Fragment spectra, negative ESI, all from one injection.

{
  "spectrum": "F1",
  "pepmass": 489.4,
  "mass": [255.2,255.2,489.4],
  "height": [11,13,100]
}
Ion formula probably C30H49O5-. This ion alone may not settle the call. Retention 8.6 min.

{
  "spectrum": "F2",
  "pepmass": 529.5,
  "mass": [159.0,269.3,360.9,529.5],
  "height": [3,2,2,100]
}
Ion formula probably C35H61O3-. This scan alone may not settle the call. Retention 11.3 min.

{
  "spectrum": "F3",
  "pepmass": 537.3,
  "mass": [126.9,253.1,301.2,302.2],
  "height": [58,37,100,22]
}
Ion formula probably C29H45O9-. This scan alone may not settle the call. Retention 7.5 min.

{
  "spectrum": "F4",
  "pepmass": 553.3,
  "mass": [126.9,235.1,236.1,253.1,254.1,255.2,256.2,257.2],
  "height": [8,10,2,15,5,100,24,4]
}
C31H44F3O5-; most likely C29H44O3 as [M+CF3COO]-. No structure assigned. This ion alone may not settle the call. Estimated probability 0.87. Retention 8.3 min.

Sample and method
Organism: Asparagopsis taxiformis
Acquired on: Bruker timsTOF
Preparation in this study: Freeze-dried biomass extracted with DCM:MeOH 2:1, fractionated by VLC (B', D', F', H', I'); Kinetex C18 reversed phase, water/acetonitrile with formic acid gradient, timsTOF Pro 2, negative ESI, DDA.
Material: gametophyte thalli
Sampling year: 2022
Time: Summer
Sample metadata: chromatography: Reversed phase; Phenomenex Kinetex C18 (50 x 2.1mm,1.7um); sample source: sample
Title: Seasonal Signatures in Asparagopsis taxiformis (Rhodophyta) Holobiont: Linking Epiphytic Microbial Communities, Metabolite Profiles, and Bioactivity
